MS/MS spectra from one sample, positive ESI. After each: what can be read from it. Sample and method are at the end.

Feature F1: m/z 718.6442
(702.6266, 2)
(701.6185, 45) C44H81N2O4+ (NH3 lost)
(683.6094, 20) C44H79N2O3+ (H2O + NH3 lost)
(682.6100, 2)
(666.5903, 3)
(665.5962, 100) C44H77N2O2+ (2 H2O + NH3 lost)
(645.6186, 3)
(401.3525, 37) C26H45N2O+
(384.3272, 39) C26H42NO+
(381.3828, 4) C24H49N2O+
(367.2982, 2)
(364.3553, 2)
(355.3015, 5) C25H39O+
(105.0713, 1)
ID: C44H84N3O4+; most likely C44H80N2O4 as [M+NH4]+. No structure assigned. Estimated probability 0.72. RT = 9.9 min.
Candidates for C44H80N2O4 [M+NH4]+, with the chance of each: CCCCCCC(O)CCCCCCCCCCC(=O)NCc1cccc(CNC(=O)CCCCCCCCCCC(O)CCCCCC)c1: 0.30; CCCCCCC(O)CCCCCCCCCCC(=O)NCc1ccc(CNC(=O)CCCCCCCCCCC(O)CCCCCC)cc1: 0.08; something else: 0.62

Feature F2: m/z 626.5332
(626.5248, 31)
(608.5651, 40)
(591.5021, 70) C37H67O5+ (H2O + NH3 lost)
(590.5381, 35)
(590.4969, 12)
(585.4156, 20)
(573.4855, 100) C37H65O4+ (2 H2O + NH3 lost)
(393.3564, 11)
(339.2835, 21)
(337.2745, 81) C21H37O3+
(313.2737, 12) C19H37O3+
(311.2570, 54) C19H35O3+
(137.1318, 13) C10H17+
(109.1023, 10) C8H13+
ID: C37H72NO6+; most likely C37H68O6 as [M+NH4]+. No structure assigned. Likely class: Glycerolipids. Estimated probability 0.83. RT = 10.1 min.
Candidates for C37H68O6 [M+NH4]+, with the chance of each: CCCCCCC(O)CC=CCCCCCCCC(=O)OCOC(=O)CCCCCCCC=CCC(O)CCCCCC: 0.06; something else: 0.94

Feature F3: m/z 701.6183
(701.6166, 33) C44H81N2O4+ precursor
(683.6069, 21) C44H79N2O3+ (H2O lost)
(666.6087, 2)
(665.5955, 100) C44H77N2O2+ (2 H2O lost)
(401.3529, 43) C26H45N2O+
(385.3316, 1)
(384.3258, 47) C26H42NO+
(367.2992, 3)
(355.2991, 7)
(353.2867, 1)
(145.1014, 1)
(131.0864, 3)
(117.0700, 2)
(105.0711, 2)
ID: [M+H]+ of C44H80N2O4; a weak lead is CCCCCCC(O)CCCCCCCCCCC(=O)NCc1cccc(CNC(=O)CCCCCCCCCCC(O)CCCCCC)c1 or something close to it. Likely class: Fatty Acyls. Estimated probability 0.55. RT = 9.9 min.
Candidates for C44H80N2O4 [M+H]+, with the chance of each: CCCCCCC(O)CCCCCCCCCCC(=O)NCc1cccc(CNC(=O)CCCCCCCCCCC(O)CCCCCC)c1: 0.55; CCCCCCC(O)CCCCCCCCCCC(=O)NCc1ccc(CNC(=O)CCCCCCCCCCC(O)CCCCCC)cc1: 0.05; something else: 0.40

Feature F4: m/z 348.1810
(288.1952, 12)
(260.1932, 7)
(207.1005, 8) C12H15O3+ (C7H11NO2 lost)
(181.0866, 21) C10H13O3+ (C9H13NO2 lost)
(163.0738, 17)
(159.0792, 7) C11H11O+ (C8H15NO4 lost)
(147.0820, 8) C10H11O+
(145.0669, 11)
(133.0656, 100) C9H9O+
(121.0671, 33)
(119.0461, 7)
(107.0497, 49) C7H7O+
(105.0705, 40) C8H9+
(91.0575, 5)
ID: C19H26NO5+; most likely C19H22O5 as [M+NH4]+. No structure assigned. Estimated probability 0.73. RT = 9.9 min.
Candidates for C19H22O5 [M+NH4]+, with the chance of each: OCC(O)COc1ccc(Cc2ccc(OCC3CO3)cc2)cc1: 0.14; OCC(O)COc1ccccc1Cc1ccccc1OCC1CO1: 0.06; OCC(O)COc1ccccc1Cc1ccc(OCC2CO2)cc1: 0.05; something else: 0.75

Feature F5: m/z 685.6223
(685.6268, 16) C44H81N2O3+ precursor
(668.5988, 6) C44H78NO3+ (NH3 lost)
(667.6121, 100) C44H79N2O2+ (H2O lost)
(430.0861, 2)
(403.3683, 15) C26H47N2O+
(401.3526, 22) C26H45N2O+
(397.3524, 2)
(386.3416, 56) C26H44NO+
(384.3251, 27) C26H42NO+
(355.2980, 4)
(145.0971, 2)
(122.1022, 2)
(117.0649, 2)
(105.0697, 7) C8H9+
ID: C44H81N2O3+; most likely C44H80N2O3 as [M+H]+. No structure assigned. Estimated probability 0.88. RT = 10.0 min.
Candidates for C44H80N2O3 [M+H]+, with the chance of each: CCCCCCCCCCCCCCCCCC(=O)NCc1cccc(CNC(=O)CCCCCCCCCCC(O)CCCCCC)c1: 0.23; CCCCCCCCCCCCCCCCCC(=O)NCc1cccc(CNC(=O)CCCCCCCCCCCCCCCCCO)c1 (in silico): 0.03; something else: 0.74

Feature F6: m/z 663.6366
(663.6391, 39) C42H83N2O3+ precursor
(646.6297, 1)
(645.6268, 100) C42H81N2O2+ (H2O lost)
(381.3829, 37) C24H49N2O+
(364.3572, 9) C24H46NO+
(117.1383, 1)
(100.1126, 5) C6H14N+
ID: C42H83N2O3+; most likely C42H82N2O3 as [M+H]+. No structure assigned. Likely class: Fatty Acyls. Estimated probability 0.76. RT = 10.2 min.
Candidates, with the chance of each: CCCCCCC(O)CCCCCCCCCCC(=O)NCCCCCCNC(=O)CCCCCCCCCCC(O)CCCCCC as [M+H-H2O]+: 0.06; CCCCCCCCC=CCCCCCCCC(=O)NCCCCCCNC(=O)CCCCCCCCCCC(O)CCCCCC as [M+H]+ (in silico): 0.06; something else: 0.88

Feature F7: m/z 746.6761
(746.6703, 4) C46H88N3O4+ precursor
(729.6198, 2)
(711.6276, 2)
(701.6135, 48) C44H81N2O4+ (C2H7N lost)
(693.6393, 3)
(693.6099, 2)
(684.6179, 3)
(683.6028, 24) C44H79N2O3+ (C2H9NO lost)
(665.5967, 100) C44H77N2O2+ (C2H11NO2 lost)
(665.5389, 5)
(401.3517, 33) C26H45N2O+
(384.3269, 50) C26H42NO+
(355.3008, 5) C25H39O+
(117.0689, 3)
ID: Tentative composition C46H88N3O4+. This ion alone may not settle the call. Estimated probability 0.68. RT = 9.9 min

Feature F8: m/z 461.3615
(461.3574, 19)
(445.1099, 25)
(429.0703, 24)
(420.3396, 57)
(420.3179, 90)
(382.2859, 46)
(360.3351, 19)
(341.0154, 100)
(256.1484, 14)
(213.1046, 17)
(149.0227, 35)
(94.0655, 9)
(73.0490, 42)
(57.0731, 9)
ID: Reads as siloxane background ion. This scan alone may not settle the call. Estimated probability 0.93. RT = 10.1 min

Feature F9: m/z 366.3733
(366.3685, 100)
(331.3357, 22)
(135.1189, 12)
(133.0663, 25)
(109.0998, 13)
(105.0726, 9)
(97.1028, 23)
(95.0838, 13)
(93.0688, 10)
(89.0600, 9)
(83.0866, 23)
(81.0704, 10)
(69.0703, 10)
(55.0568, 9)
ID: Precursor loses H2O + NH3 to 331.3357. Ranked ion formulas (unconfirmed): C24H48NO+, score 0.60. If right, neutral C24H47NO, [M+H]+. Assuming C24H48NO+: main product ions: 331.3357 C24H43+, 109.0998 C8H13+, 97.1028 C7H13+, 93.0688 C7H9+, 83.0866 C6H11+, 81.0704 C6H9+, 69.0703 C5H9+. RT = 10.2 min

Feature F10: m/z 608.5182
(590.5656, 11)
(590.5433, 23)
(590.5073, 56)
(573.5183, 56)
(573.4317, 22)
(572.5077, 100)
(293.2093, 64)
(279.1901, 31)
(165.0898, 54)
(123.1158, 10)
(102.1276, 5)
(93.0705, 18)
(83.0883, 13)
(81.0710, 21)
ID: Precursor loses H2O to 590.5073. Low-mass fragments fit 93.0705 C7H9+, 81.0710 C6H9+. RT = 10.0 min

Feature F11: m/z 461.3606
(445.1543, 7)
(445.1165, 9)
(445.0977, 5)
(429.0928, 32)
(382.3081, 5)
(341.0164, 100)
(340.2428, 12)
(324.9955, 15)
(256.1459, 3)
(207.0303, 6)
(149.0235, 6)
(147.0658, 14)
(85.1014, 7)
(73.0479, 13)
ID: Reads as siloxane background ion. Estimated probability 0.95. RT = 10.1 min

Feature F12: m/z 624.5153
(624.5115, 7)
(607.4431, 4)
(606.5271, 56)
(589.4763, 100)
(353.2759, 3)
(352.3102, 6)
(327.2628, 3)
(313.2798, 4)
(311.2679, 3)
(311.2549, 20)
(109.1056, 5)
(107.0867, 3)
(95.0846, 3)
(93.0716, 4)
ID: Tentative composition C37H70NO6+. This scan alone may not settle the call. RT = 10.0 min

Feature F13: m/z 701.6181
(701.6151, 36) C44H81N2O4+ precursor
(683.6059, 23) C44H79N2O3+ (H2O lost)
(666.5992, 4)
(665.5936, 100) C44H77N2O2+ (2 H2O lost)
(401.3504, 43)
(385.3246, 1)
(384.3249, 49) C26H42NO+
(367.2968, 3)
(355.2978, 7)
(145.1024, 1)
(131.0849, 3)
(117.0693, 2)
(105.0704, 2)
ID: [M+H]+ of C44H80N2O4; a weak lead is CCCCCCC(O)CCCCCCCCCCC(=O)NCc1cccc(CNC(=O)CCCCCCCCCCC(O)CCCCCC)c1 or something close to it. Likely class: Fatty Acyls. Estimated probability 0.55. RT = 10.0 min.
Candidates for C44H80N2O4 [M+H]+, with the chance of each: CCCCCCC(O)CCCCCCCCCCC(=O)NCc1cccc(CNC(=O)CCCCCCCCCCC(O)CCCCCC)c1: 0.55; CCCCCCC(O)CCCCCCCCCCC(=O)NCc1ccc(CNC(=O)CCCCCCCCCCC(O)CCCCCC)cc1: 0.05; something else: 0.40

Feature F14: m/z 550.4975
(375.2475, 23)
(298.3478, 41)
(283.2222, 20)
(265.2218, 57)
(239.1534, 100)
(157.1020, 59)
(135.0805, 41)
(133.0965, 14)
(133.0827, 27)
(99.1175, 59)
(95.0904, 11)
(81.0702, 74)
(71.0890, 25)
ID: Low-mass fragments fit 157.1020 C12H13+, 133.0965 C5H13N2O2+, 99.1175 C7H15+, 81.0702 C6H9+. RT = 10.1 min

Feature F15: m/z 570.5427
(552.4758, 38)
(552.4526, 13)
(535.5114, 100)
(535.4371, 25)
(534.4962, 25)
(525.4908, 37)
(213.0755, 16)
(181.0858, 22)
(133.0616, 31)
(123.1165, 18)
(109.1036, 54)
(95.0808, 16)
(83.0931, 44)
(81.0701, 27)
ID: Low-mass fragments fit 81.0701 C6H9+. RT = 10.2 min

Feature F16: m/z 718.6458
(702.6395, 1)
(701.6172, 42) C44H81N2O4+ (NH3 lost)
(683.6077, 23) C44H79N2O3+ (H2O + NH3 lost)
(682.6013, 1)
(666.5979, 3)
(665.5970, 100) C44H77N2O2+ (2 H2O + NH3 lost)
(401.3524, 34) C26H45N2O+
(384.3266, 38) C26H42NO+
(367.2986, 2)
(355.2993, 4)
(131.0854, 2)
(105.0708, 1)
ID: C44H84N3O4+; most likely C44H80N2O4 as [M+NH4]+. No structure assigned. Estimated probability 0.72. RT = 9.9 min.
Candidates for C44H80N2O4 [M+NH4]+, with the chance of each: CCCCCCC(O)CCCCCCCCCCC(=O)NCc1cccc(CNC(=O)CCCCCCCCCCC(O)CCCCCC)c1: 0.30; CCCCCCC(O)CCCCCCCCCCC(=O)NCc1ccc(CNC(=O)CCCCCCCCCCC(O)CCCCCC)cc1: 0.08; something else: 0.62

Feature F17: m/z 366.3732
(366.3746, 100) C24H48NO+ precursor
(349.3554, 58)
(349.3423, 25)
(331.3345, 38) C24H43+ (H2O + NH3 lost)
(135.1154, 27) C10H15+
(133.0632, 27)
(107.0866, 20) C8H11+
(100.0761, 18) C5H10NO+
(97.1008, 36) C7H13+
(95.0856, 32) C7H11+
(83.0876, 32)
(69.0710, 25) C5H9+
(57.0713, 25) C4H9+
(55.0570, 20)
ID: Tentative composition C24H48NO+. Estimated probability 0.81. RT = 10.2 min

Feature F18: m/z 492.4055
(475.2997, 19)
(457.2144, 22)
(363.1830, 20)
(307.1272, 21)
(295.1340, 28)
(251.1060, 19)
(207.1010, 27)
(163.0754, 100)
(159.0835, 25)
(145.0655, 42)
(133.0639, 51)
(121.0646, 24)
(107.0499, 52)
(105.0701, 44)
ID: Ranked ion formulas (unconfirmed): C30H54NO4+, score 0.55. If right, neutral C30H53NO4, [M+H]+. Assuming C30H54NO4+: fragments: 207.1010 C12H15O3+, 163.0754 C10H11O2+, 145.0655 C10H9O+, 133.0639 C9H9O+, 121.0646 C8H9O+, 107.0499 C7H7O+, 105.0701 C8H9+. RT = 9.9 min

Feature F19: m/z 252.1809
(207.1599, 14) C10H23O4+ (CH3NO lost)
(196.0605, 3)
(151.0933, 15)
(145.1188, 3)
(101.0932, 10)
(101.0589, 3)
(89.0598, 13) C4H9O2+ (C7H17NO3 lost)
(73.0294, 100) C3H5O2+ (C8H21NO3 lost)
(57.0695, 8) C4H9+ (C7H17NO5 lost)
(55.0574, 6)
(45.0364, 21)
ID: Tentatively 2-[2-(2-butoxyethoxy)ethoxy]ethyl formate, CCCCOCCOCCOCCOC=O (C11H22O5, [M+NH4]+). Estimated probability 0.52. RT = 10.0 min.
Candidates for C11H22O5 [M+NH4]+, with the chance of each: 2-[2-(2-butoxyethoxy)ethoxy]ethyl formate, CCCCOCCOCCOCCOC=O: 0.52; something else: 0.48

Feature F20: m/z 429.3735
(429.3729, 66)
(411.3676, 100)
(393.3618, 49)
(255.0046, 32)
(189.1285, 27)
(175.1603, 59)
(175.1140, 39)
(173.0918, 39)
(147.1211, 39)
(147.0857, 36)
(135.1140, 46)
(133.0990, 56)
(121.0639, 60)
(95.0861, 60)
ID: Tentative composition C29H49O2+. Some main peaks are unassigned, so the spectrum may be mixed. RT = 10.0 min

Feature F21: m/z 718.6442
(702.6147, 2)
(701.6188, 43) C44H81N2O4+ (NH3 lost)
(700.6226, 1)
(683.6071, 22) C44H79N2O3+ (H2O + NH3 lost)
(666.6024, 1)
(666.5750, 1)
(665.5948, 100) C44H77N2O2+ (2 H2O + NH3 lost)
(401.3522, 36) C26H45N2O+
(384.3249, 45)
(367.2973, 2)
(355.2977, 5)
(353.2819, 1)
(131.0861, 2)
(105.0702, 2)
ID: C44H84N3O4+; most likely C44H80N2O4 as [M+NH4]+. No structure assigned. Estimated probability 0.72. RT = 10.0 min.
Candidates for C44H80N2O4 [M+NH4]+, with the chance of each: CCCCCCC(O)CCCCCCCCCCC(=O)NCc1cccc(CNC(=O)CCCCCCCCCCC(O)CCCCCC)c1: 0.30; CCCCCCC(O)CCCCCCCCCCC(=O)NCc1ccc(CNC(=O)CCCCCCCCCCC(O)CCCCCC)cc1: 0.08; something else: 0.62

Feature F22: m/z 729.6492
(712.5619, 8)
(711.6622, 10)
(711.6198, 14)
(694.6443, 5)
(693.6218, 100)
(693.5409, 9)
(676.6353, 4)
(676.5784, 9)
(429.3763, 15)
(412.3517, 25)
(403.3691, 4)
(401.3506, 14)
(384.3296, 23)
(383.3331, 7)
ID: Tentative composition C46H85N2O4+. RT = 9.9 min

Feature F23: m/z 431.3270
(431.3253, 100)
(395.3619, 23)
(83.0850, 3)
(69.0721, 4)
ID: The ion is C29H44NaO+. This ion alone may not settle the call. RT = 10.2 min

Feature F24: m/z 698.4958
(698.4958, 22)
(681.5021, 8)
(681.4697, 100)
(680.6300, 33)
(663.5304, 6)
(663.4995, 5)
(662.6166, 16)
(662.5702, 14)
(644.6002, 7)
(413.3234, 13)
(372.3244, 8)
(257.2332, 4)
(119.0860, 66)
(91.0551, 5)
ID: Precursor loses NH3 to 681.4697. Low-mass fragments fit 119.0860 C9H11+. RT = 10.2 min

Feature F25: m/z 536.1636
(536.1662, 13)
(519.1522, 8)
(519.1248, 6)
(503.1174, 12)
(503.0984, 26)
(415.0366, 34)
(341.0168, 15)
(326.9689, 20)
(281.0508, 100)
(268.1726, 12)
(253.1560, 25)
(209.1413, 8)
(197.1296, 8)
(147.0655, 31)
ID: Reads as siloxane background ion. This scan alone may not settle the call. Estimated probability 0.93. RT = 10.0 min

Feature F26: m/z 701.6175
(701.6158, 33) C44H81N2O4+ precursor
(683.6100, 22) C44H79N2O3+ (H2O lost)
(666.6116, 1)
(666.5878, 2)
(665.5944, 100) C44H77N2O2+ (2 H2O lost)
(401.3519, 38) C26H45N2O+
(384.3258, 46) C26H42NO+
(367.2988, 2)
(355.2990, 5)
(145.1010, 1)
(131.0860, 3)
(117.0703, 2)
(105.0706, 2)
ID: [M+H]+ of C44H80N2O4; a weak lead is CCCCCCC(O)CCCCCCCCCCC(=O)NCc1cccc(CNC(=O)CCCCCCCCCCC(O)CCCCCC)c1 or something close to it. Likely class: Fatty Acyls. Estimated probability 0.55. RT = 10.0 min.
Candidates for C44H80N2O4 [M+H]+, with the chance of each: CCCCCCC(O)CCCCCCCCCCC(=O)NCc1cccc(CNC(=O)CCCCCCCCCCC(O)CCCCCC)c1: 0.55; CCCCCCC(O)CCCCCCCCCCC(=O)NCc1ccc(CNC(=O)CCCCCCCCCCC(O)CCCCCC)cc1: 0.05; something else: 0.40

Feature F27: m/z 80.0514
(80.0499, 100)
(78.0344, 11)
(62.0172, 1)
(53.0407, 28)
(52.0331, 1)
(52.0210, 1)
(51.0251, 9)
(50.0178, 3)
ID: The ion is C5H6N+. RT = 9.9 min

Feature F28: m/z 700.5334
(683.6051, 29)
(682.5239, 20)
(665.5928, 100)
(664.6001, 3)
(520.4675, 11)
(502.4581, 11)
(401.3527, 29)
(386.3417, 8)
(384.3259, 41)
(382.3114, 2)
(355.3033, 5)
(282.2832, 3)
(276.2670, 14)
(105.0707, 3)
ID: Tentative composition C39H74NO9+. RT = 10.3 min

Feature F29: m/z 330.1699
(330.1745, 19)
(189.0904, 31) C12H13O2+ (C7H11NO2 lost)
(163.0743, 61) C10H11O2+ (C9H13NO2 lost)
(159.0792, 18) C11H11O+ (C8H13NO3 lost)
(147.0807, 19) C10H11O+ (C9H13NO3 lost)
(145.0643, 16) C10H9O+ (C9H15NO3 lost)
(133.0640, 97) C9H9O+ (C10H15NO3 lost)
(121.0646, 32) C8H9O+
(115.0543, 17) C9H7+
(107.0490, 63) C7H7O+
(105.0691, 100) C8H9+
(103.0560, 26)
(91.0550, 45) C7H7+
(77.0400, 15) C6H5+
ID: [M+NH4]+ of C19H20O4; a weak lead is c1cc(OCC2CO2)ccc1Cc1ccc(OCC2CO2)cc1 or something close to it. Likely class: Benzene and substituted derivatives. Estimated probability 0.56. RT = 10.0 min.
Candidates for C19H20O4 [M+NH4]+, with the chance of each: c1cc(OCC2CO2)ccc1Cc1ccc(OCC2CO2)cc1: 0.30; c1ccc(OCC2CO2)c(Cc2ccccc2OCC2CO2)c1: 0.12; c1ccc(OCC2CO2)c(Cc2ccc(OCC3CO3)cc2)c1: 0.07; something else: 0.51

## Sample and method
Acquired on: TripleTOF 5600
Run type: pooled QC
Method: positive mode, TripleTOF 5600
Data set: Nitrogen deposition soil samples
